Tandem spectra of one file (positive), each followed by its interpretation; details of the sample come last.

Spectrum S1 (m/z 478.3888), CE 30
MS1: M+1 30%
strong (>30%): 88.112 [C5H14N+]
ID: Tentative composition C29H52NO4+. It comes off at 1266 s.

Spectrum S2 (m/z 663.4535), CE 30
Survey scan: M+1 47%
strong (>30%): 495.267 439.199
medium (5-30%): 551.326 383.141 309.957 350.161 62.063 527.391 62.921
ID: Composition C42H64O4P+; not identified further. A better scan would help confirm this. It comes off at 1264 s.

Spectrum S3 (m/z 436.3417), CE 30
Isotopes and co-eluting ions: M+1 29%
strong (>30%): 149.023 [C8H5O3+]
medium (5-30%): 71.085 [C5H11+] 167.034 [C8H7O4+] 57.070 [C4H9+]
ID: C26H46NO4+; most likely C26H42O4 as [M+NH4]+. No structure assigned. Likely class: Benzene and substituted derivatives. It comes off at 1255 s.
Structure candidates for C26H42O4 [M+NH4]+, most likely first: Dinonyl phthalate, CCCCCCCCCOC(=O)c1ccccc1C(=O)OCCCCCCCCC (0.11) | Octyl decyl phthalate, CCCCCCCCCCOC(=O)c1ccccc1C(=O)OCCCCCCCC (0.05) | 1-O-heptyl 2-O-undecyl benzene-1,2-dicarboxylate, CCCCCCCCCCCOC(=O)c1ccccc1C(=O)OCCCCCCC (0.04) | bis(2-ethylheptyl) benzene-1,2-dicarboxylate, CCCCCC(CC)COC(=O)c1ccccc1C(=O)OCC(CC)CCCCC (0.03) | something else (0.77)

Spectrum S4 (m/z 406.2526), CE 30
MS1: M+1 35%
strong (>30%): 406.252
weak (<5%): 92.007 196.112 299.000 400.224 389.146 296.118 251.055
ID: Tentative composition C30H32N+. A better scan would help confirm this. It comes off at 1259 s.

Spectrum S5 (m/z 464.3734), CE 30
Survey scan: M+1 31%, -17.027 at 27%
strong (>30%): 74.096 [C4H12N+]
weak (<5%): 149.023 [C8H5O3+]
ID: Tentative composition C28H50NO4+. It comes off at 1260 s.

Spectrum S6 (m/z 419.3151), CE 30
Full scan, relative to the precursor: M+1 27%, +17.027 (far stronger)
strong (>30%): 149.023 [C8H5O3+] 71.085 [C5H11+] 85.101 [C6H13+] 57.070 [C4H9+]
medium (5-30%): 92.012 214.897 64.024 272.839 139.825 74.011
ID: C26H43O4+; most likely C26H42O4 as [M+H]+. No structure assigned. Likely class: Benzene and substituted derivatives. It comes off at 1262 s.
Structure candidates for C26H42O4 [M+H]+, most likely first: Diisononyl phthalate, CC(C)CCCCCCOC(=O)c1ccccc1C(=O)OCCCCCCC(C)C (0.30) | Bis(3,5,5-trimethylhexyl) phthalate, CC(CCOC(=O)c1ccccc1C(=O)OCCC(C)CC(C)(C)C)CC(C)(C)C (0.05) | bis(2,4-dimethylheptyl) benzene-1,2-dicarboxylate, CCCC(C)CC(C)COC(=O)c1ccccc1C(=O)OCC(C)CC(C)CCC (0.03) | something else (0.62)

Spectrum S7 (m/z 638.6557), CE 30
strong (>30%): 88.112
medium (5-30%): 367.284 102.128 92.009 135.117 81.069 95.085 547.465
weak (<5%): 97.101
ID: Fragments with one fitting formula: 135.117 C10H15+, 102.128 C6H16N+, 95.085 C7H11+, 88.112 C5H14N+, 81.069 C6H9+. Tentative formulas, best first: C40H84N3O2+, score 0.38. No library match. The spectrum may be mixed. It comes off at 1259 s.

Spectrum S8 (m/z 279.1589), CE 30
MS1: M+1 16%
strong (>30%): 149.023 [C8H5O3+]
medium (5-30%): 71.085 [C5H11+] 57.070 [C4H9+]
ID: Tentatively MEHP, CCCCC(CC)COC(=O)c1ccccc1C(=O)O (C16H22O4, [M+H]+). Likely class: Benzene and substituted derivatives. It comes off at 1265 s.
Structure candidates for C16H22O4 [M+H]+, most likely first: MEHP, CCCCC(CC)COC(=O)c1ccccc1C(=O)O (0.66) | Octyl hydrogen phthalate, CCCCCCCCOC(=O)c1ccccc1C(=O)O (0.04) | something else (0.30)

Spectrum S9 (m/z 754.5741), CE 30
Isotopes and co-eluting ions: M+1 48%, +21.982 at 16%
strong (>30%): 57.070 [C4H9+] 391.320 [C25H43O3+] 71.085 [C5H11+] 85.101 [C6H13+] 95.085 [C7H11+] 81.070 [C6H9+] 92.009 57.034 [C3H5O+] 69.070 [C5H9+] 97.101 [C7H13+] 365.303 [C23H41O3+] 67.054 [C5H7+] 613.582 109.101 [C8H13+]
medium (5-30%): 266.284 [C18H36N+] 83.085 [C6H11+] 121.102 55.054 [C4H7+] 227.126 [C12H19O4+] 74.096 [C4H12N+] 75.977
ID: C43H81NO7P+; most likely C43H80NO7P as [M+H]+. No structure assigned. Likely class: Glycerophospholipids. It comes off at 1256 s.

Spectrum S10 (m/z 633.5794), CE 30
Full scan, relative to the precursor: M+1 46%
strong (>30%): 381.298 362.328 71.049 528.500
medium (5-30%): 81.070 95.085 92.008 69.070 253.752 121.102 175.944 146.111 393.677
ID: Fragments with one fitting formula: 95.085 C7H11+, 81.070 C6H9+, 71.049 C4H7O+, 69.070 C5H9+. No confident formula. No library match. It comes off at 1262 s.

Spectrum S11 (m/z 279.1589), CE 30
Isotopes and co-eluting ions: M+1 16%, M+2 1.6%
strong (>30%): 149.023 [C8H5O3+]
medium (5-30%): 71.085 [C5H11+] 57.070 [C4H9+]
ID: Tentatively MEHP, CCCCC(CC)COC(=O)c1ccccc1C(=O)O (C16H22O4, [M+H]+). Likely class: Benzene and substituted derivatives. It comes off at 1258 s.
Structure candidates for C16H22O4 [M+H]+, most likely first: MEHP, CCCCC(CC)COC(=O)c1ccccc1C(=O)O (0.66) | Octyl hydrogen phthalate, CCCCCCCCOC(=O)c1ccccc1C(=O)O (0.04) | something else (0.30)

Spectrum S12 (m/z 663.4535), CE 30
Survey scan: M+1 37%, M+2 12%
strong (>30%): 495.266 [C30H40O4P+] 439.203 [C26H32O4P+] 551.327 [C34H48O4P+]
medium (5-30%): 92.008 383.140 [C22H24O4P+] 348.364 392.208 144.040
ID: Likely Tris(2,4-di-tert-butylphenyl)phosphate, CC(C)(C)c1ccc(OP(=O)(Oc2ccc(C(C)(C)C)cc2C(C)(C)C)Oc2ccc(C(C)(C)C)cc2C(C)(C)C)c(C(C)(C)C)c1 or a close isomer (C42H63O4P, [M+H]+). Likely class: Organic phosphoric acids and derivatives. It comes off at 1255 s.
Structure candidates for C42H63O4P [M+H]+, most likely first: Tris(2,4-di-tert-butylphenyl)phosphate, CC(C)(C)c1ccc(OP(=O)(Oc2ccc(C(C)(C)C)cc2C(C)(C)C)Oc2ccc(C(C)(C)C)cc2C(C)(C)C)c(C(C)(C)C)c1 (0.42) | tris(3,5-ditert-butylphenyl) phosphate, CC(C)(C)c1cc(OP(=O)(Oc2cc(C(C)(C)C)cc(C(C)(C)C)c2)Oc2cc(C(C)(C)C)cc(C(C)(C)C)c2)cc(C(C)(C)C)c1 (0.03) | something else (0.55)

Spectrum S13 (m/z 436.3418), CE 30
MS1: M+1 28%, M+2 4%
strong (>30%): 149.023 [C8H5O3+]
medium (5-30%): 71.085 [C5H11+] 167.034 [C8H7O4+] 57.070 [C4H9+]
weak (<5%): 92.011
ID: C26H46NO4+; most likely C26H42O4 as [M+NH4]+. No structure assigned. Likely class: Benzene and substituted derivatives. It comes off at 1262 s.
Structure candidates for C26H42O4 [M+NH4]+, most likely first: Dinonyl phthalate, CCCCCCCCCOC(=O)c1ccccc1C(=O)OCCCCCCCCC (0.11) | Octyl decyl phthalate, CCCCCCCCCCOC(=O)c1ccccc1C(=O)OCCCCCCCC (0.05) | 1-O-heptyl 2-O-undecyl benzene-1,2-dicarboxylate, CCCCCCCCCCCOC(=O)c1ccccc1C(=O)OCCCCCCC (0.04) | bis(2-ethylheptyl) benzene-1,2-dicarboxylate, CCCCCC(CC)COC(=O)c1ccccc1C(=O)OCC(CC)CCCCC (0.03) | something else (0.77)

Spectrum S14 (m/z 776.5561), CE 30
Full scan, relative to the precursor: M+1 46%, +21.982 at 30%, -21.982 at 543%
strong (>30%): 184.073 120.966
medium (5-30%): 164.008 [C2H8NNaO4P+] 493.268 [C25H43NaO6P+] 635.536 279.268 [C19H35O+] 508.682 81.070 [C6H9+] 416.338 75.074 86.096 [C5H12N+]
weak (<5%): 111.935 82.071 88.914
ID: Tentative composition C43H80NNaO7P+. This ion alone may not settle the call. It comes off at 1262 s.

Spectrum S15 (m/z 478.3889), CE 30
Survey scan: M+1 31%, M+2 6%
strong (>30%): 88.112 [C5H14N+]
ID: Tentative composition C29H52NO4+. It comes off at 1259 s.

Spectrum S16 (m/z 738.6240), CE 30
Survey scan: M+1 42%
strong (>30%): 264.268 [C18H34N+]
medium (5-30%): 252.268 [C17H34N+] 92.007 282.277 [C18H36NO+] 92.012
weak (<5%): 518.387
ID: Tentatively the lipid HexCer 38:1;O2 (C44H85NO8, [M+H-H2O]+). It comes off at 1264 s.

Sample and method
Species: Mus musculus
MS platform: Thermo Q Exactive Orbitrap
Preparation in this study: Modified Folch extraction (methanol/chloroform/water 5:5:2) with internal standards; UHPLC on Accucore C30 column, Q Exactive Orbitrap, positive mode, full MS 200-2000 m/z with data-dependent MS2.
Treatment: iso-FA 16:0[D7] tracer
Time: 96 h
Genotype: Bckdha knockout
Cobalamin: 500 nM
Dose: 100 uM
Strain: 3T3-L1
Material: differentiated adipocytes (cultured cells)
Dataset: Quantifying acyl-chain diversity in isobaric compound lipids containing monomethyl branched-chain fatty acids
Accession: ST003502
